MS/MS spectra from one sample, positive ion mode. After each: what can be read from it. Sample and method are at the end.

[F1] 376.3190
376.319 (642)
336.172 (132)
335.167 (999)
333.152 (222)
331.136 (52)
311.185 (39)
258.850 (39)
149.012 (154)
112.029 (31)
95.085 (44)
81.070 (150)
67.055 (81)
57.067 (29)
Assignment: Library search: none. No formula scored well. Low-mass fragments fit 81.070 C6H9+, 67.055 C5H7+. Retention 7.3 min.

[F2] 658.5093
459.281 (90) = C20H43O11+
177.113 (159) = C8H17O4+
133.086 (632) = C6H13O3+
131.070 (31)
89.060 (999) = C4H9O2+
87.044 (71) = C4H7O2+
Assignment: C33H72NO11+; most likely C33H68O11 as [M+NH4]+. No structure assigned. Likely class: Organooxygen compounds. (p = 0.78). Retention 7.3 min.
Structure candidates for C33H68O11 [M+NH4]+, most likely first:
- C13-Alcohol-10-ethoxylate, CCCCCCCCCCCCCOCCOCCOCCOCCOCCOCCOCCOCCOCCOCCO, p=23%
- CCCCCCCCCCCC(C)OCCOCCOCCOCCOCCOCCOCCOCCOCCOCCO, p=20%
- CC(C)CCCCCCCCCCOCCOCCOCCOCCOCCOCCOCCOCCOCCOCCO, p=5%
- none of these, p=52%

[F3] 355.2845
337.274 (384) = C21H37O3+ loss of H2O
263.237 (671) = C18H31O+ loss of C3H8O3
245.227 (651) = C18H29+
135.117 (306) = C10H15+
123.117 (376) = C9H15+
121.101 (438) = C9H13+
109.101 (613) = C8H13+
107.086 (305) = C8H11+
97.101 (411) = C7H13+
95.086 (924) = C7H11+
83.086 (511) = C6H11+
81.070 (999) = C6H9+
69.070 (580) = C5H9+
67.055 (536) = C5H7+
Assignment: C21H39O4+; most likely C21H38O4 as [M+H]+. No structure assigned. (p = 0.97). Retention 7.3 min.

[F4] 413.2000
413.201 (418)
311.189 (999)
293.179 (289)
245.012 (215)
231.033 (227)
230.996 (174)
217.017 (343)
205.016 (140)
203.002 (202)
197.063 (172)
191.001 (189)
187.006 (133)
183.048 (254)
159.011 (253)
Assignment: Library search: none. Candidate ion formulas, none certain: C21H33O6S+ (score 0.12, explains 89%). Retention 7.3 min.

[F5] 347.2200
347.220 (999) = precursor
330.212 (31)
329.210 (431) = C19H30NaO3+ loss of H2O
322.384 (29)
311.191 (47)
230.135 (195)
223.048 (31)
209.115 (42) = C10H18NaO3+
179.071 (31) = C10H11O3+
149.013 (34)
148.817 (25)
112.028 (317)
83.086 (23) = C6H11+
69.070 (32) = C5H9+
Assignment: C19H32NaO4+; most likely C19H32O4 as [M+Na]+. No structure assigned. A better scan would help confirm this. (p = 0.73). Retention 7.3 min.

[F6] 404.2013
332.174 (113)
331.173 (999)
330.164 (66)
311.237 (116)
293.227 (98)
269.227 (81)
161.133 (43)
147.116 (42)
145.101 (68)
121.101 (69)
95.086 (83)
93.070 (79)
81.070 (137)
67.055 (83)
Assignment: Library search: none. No formula scored well. Low-mass fragments fit 145.101 C11H13+, 121.101 C9H13+, 95.086 C7H11+, 93.070 C7H9+, 81.070 C6H9+, 67.055 C5H7+. Retention 7.3 min.

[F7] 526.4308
361.250 (71)
341.306 (217)
327.202 (243) = C14H31O8+
283.175 (39)
239.149 (43) = C10H23O6+
177.112 (164)
155.010 (85)
133.086 (618)
112.028 (39)
106.050 (87)
89.060 (999)
88.039 (150)
71.086 (47) = C5H11+
57.070 (50) = C4H9+
Assignment: C27H60NO8+; most likely C27H56O8 as [M+NH4]+. No structure assigned. (p = 0.79). Retention 7.4 min.
Structure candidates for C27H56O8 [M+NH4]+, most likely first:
- CCCCCCCCCCCCCOCCOCCOCCOCCOCCOCCOCCO, p=22%
- CCCCCCCCCCCC(C)OCCOCCOCCOCCOCCOCCOCCO (in silico), p=6%
- CC(C)CCCCCCCCCCOCCOCCOCCOCCOCCOCCOCCO, p=4%
- none of these, p=68%

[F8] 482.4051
447.349 (21)
284.179 (23)
283.175 (476) = C12H27O7+
239.150 (33)
195.123 (35)
177.112 (181)
133.086 (619)
107.071 (26)
89.060 (999)
87.044 (22)
57.070 (22)
Assignment: C25H56NO7+; most likely C25H52O7 as [M+NH4]+. No structure assigned. Likely class: Organooxygen compounds. (p = 0.89). Retention 7.4 min.
Structure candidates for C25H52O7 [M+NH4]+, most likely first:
- CCCCCCCCCCCCCOCCOCCOCCOCCOCCOCCO, p=27%
- CCCCCCCCCCCC(C)OCCOCCOCCOCCOCCOCCO (in silico), p=8%
- none of these, p=65%

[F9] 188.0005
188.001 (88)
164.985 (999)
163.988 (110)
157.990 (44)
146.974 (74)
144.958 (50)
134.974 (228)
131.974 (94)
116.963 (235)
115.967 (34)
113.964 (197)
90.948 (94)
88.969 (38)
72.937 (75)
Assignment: Likely inorganic or metal-containing ion. (p = 0.80). Retention 7.4 min.

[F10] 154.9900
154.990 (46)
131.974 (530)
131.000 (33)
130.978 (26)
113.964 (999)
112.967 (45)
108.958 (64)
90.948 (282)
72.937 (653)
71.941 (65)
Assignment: Likely inorganic or metal-containing ion. (p = 0.80). Retention 7.4 min.

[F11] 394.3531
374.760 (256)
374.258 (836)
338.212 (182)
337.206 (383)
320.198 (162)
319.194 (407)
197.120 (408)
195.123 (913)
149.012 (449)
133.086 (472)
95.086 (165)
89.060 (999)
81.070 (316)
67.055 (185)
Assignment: The ion is C21H48NO5+. A better scan would help confirm this. Retention 7.4 min.

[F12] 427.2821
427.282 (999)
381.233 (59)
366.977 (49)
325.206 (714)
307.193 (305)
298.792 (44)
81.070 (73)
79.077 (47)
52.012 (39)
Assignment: The ion is C25H40NaO4+. This ion alone may not settle the call. Retention 7.4 min.

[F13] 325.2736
325.274 (999) = precursor
261.895 (325)
135.117 (239) = C10H15+
121.101 (263) = C9H13+
109.101 (124) = C8H13+
107.086 (117) = C8H11+
97.101 (343) = C7H13+
95.085 (476) = C7H11+
83.086 (552) = C6H11+
81.070 (381) = C6H9+
69.070 (571) = C5H9+
67.055 (254) = C5H7+
57.034 (130) = C3H5O+
55.055 (143) = C4H7+
Assignment: C20H37O3+; most likely C20H38O4 as [M+H-H2O]+. No structure assigned. Likely class: Glycerolipids. (p = 0.89). Retention 7.4 min.

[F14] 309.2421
277.216 (538) = C18H29O2+ loss of CH4O
179.143 (999) = C12H19O+
151.111 (169) = C10H15O+
135.117 (358) = C10H15+
121.101 (336) = C9H13+
107.086 (207) = C8H11+
105.070 (134) = C8H9+
99.081 (497) = C6H11O+
95.086 (217) = C7H11+
93.070 (395) = C7H9+
81.070 (283) = C6H9+
79.054 (221) = C6H7+
71.086 (505) = C5H11+
67.055 (141) = C5H7+
Assignment: Tentatively the lipid FA 18:3;O methyl ester (C19H32O3, [M+H]+). (p = 0.65). Retention 7.5 min.

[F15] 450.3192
450.320 (999) = precursor
404.318 (72)
361.160 (66)
360.324 (594) = C22H43NNaO+ loss of C2H2O4
358.304 (62)
331.173 (103)
198.859 (52)
183.853 (57)
135.988 (47)
131.934 (48)
59.052 (50)
Assignment: Ion formula probably C24H45NNaO5+. A better scan would help confirm this. (p = 0.72). Retention 7.5 min.

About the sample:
Source: Mus musculus
Instrument: Q Exactive
Method: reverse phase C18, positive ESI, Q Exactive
Extract: methanol-water (1:1)
Study: ABX 3D Mouse Plates 1-16
